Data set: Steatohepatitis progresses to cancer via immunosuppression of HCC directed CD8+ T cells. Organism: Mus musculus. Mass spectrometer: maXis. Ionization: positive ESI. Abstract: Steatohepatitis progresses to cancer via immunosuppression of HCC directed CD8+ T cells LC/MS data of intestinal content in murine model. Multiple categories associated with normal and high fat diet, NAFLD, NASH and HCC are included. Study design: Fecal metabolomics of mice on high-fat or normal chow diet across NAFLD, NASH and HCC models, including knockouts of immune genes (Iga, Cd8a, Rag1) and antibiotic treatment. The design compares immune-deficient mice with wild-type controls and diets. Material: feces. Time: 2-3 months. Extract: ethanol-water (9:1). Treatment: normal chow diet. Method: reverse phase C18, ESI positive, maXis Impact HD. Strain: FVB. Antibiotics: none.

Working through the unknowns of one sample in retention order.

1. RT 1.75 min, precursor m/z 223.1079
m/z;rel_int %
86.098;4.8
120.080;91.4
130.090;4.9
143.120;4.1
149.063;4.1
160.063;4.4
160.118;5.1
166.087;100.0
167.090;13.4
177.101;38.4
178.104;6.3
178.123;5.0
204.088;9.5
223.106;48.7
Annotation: Tentatively Glycyl-phenylalanine, NCC(=O)NC(Cc1ccccc1)C(=O)O or a related isomer (C11H14N2O3, [M+H]+). A better scan would help confirm this. (p = 0.54).
Chance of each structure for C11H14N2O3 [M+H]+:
- Glycyl-phenylalanine, NCC(=O)NC(Cc1ccccc1)C(=O)O: 0.54
- something else: 0.46

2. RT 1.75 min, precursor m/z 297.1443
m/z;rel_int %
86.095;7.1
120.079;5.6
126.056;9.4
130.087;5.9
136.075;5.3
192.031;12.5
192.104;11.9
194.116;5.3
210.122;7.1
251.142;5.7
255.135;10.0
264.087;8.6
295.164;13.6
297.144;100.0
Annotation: Ion formula C14H21N2O5+; adduct and structure open. A better scan would help confirm this.

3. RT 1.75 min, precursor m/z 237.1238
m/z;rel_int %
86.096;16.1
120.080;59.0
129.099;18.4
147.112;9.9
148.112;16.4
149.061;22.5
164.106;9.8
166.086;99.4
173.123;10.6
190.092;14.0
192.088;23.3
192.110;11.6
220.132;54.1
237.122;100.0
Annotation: Small ions: 148.112 C10H14N+.

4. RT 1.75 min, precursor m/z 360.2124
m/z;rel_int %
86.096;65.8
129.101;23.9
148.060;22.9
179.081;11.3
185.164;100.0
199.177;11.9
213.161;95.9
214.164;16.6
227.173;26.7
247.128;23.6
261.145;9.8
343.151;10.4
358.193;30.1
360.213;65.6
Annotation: Likely formula C16H29N3O6 ([M+H]+, ion C16H30N3O6+). A better scan would help confirm this. (p = 0.72).
Chance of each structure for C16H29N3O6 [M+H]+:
- Leu-Val-Glu, CC(C)CC(N)C(=O)NC(C(=O)NC(CCC(=O)O)C(=O)O)C(C)C: 0.15
- Ile-Val-Glu, CCC(C)C(N)C(=O)NC(C(=O)NC(CCC(=O)O)C(=O)O)C(C)C: 0.08
- Val-Leu-Glu, CC(C)CC(NC(=O)C(N)C(C)C)C(=O)NC(CCC(=O)O)C(=O)O: 0.07
- Val-Ile-Glu, CCC(C)C(NC(=O)C(N)C(C)C)C(=O)NC(CCC(=O)O)C(=O)O: 0.05
- something else: 0.65

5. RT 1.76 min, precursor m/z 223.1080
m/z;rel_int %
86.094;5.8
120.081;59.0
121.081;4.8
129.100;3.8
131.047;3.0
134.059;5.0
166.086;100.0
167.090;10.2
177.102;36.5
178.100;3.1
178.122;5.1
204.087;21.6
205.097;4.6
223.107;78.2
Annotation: Neutral losses: CH2O2 to 177.102. Assigned ions: 166.086 C9H12NO2+, 120.081 C8H10N+. Tentatively Glycyl-phenylalanine, NCC(=O)NC(Cc1ccccc1)C(=O)O or a related isomer (C11H14N2O3, [M+H]+). Likely class: Carboxylic acids and derivatives. (p = 0.57).
Chance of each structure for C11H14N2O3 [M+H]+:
- Glycyl-phenylalanine, NCC(=O)NC(Cc1ccccc1)C(=O)O: 0.57
- something else: 0.43

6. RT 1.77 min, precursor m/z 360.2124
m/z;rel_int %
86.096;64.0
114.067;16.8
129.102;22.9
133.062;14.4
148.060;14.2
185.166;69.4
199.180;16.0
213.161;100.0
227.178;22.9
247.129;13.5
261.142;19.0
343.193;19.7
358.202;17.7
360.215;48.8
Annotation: Ion formula probably C16H30N3O6+. (p = 0.90).
Chance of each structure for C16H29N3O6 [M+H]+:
- Leu-Val-Glu, CC(C)CC(N)C(=O)NC(C(=O)NC(CCC(=O)O)C(=O)O)C(C)C: 0.14
- Ile-Val-Glu, CCC(C)C(N)C(=O)NC(C(=O)NC(CCC(=O)O)C(=O)O)C(C)C: 0.11
- Val-Leu-Glu, CC(C)CC(NC(=O)C(N)C(C)C)C(=O)NC(CCC(=O)O)C(=O)O: 0.09
- Val-Ile-Glu, CCC(C)C(NC(=O)C(N)C(C)C)C(=O)NC(CCC(=O)O)C(=O)O: 0.06
- CCC(C)C(N)C(=O)NC(C(=O)NC(C(=O)O)C(C)C(=O)O)C(C)C (in silico): 0.03
- something else: 0.57

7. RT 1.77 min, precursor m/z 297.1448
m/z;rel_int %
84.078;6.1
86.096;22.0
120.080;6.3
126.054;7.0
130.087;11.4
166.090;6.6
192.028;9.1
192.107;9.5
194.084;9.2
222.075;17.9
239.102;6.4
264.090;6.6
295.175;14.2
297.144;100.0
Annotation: Ion formula C14H21N2O5+; adduct and structure open. A better scan would help confirm this.

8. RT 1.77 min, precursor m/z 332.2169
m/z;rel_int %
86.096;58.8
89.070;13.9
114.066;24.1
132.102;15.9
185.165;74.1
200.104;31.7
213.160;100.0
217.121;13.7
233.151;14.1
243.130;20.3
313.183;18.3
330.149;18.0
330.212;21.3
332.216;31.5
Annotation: Likely formula C15H29N3O5 ([M+H]+, ion C15H30N3O5+). A better scan would help confirm this. (p = 0.82)
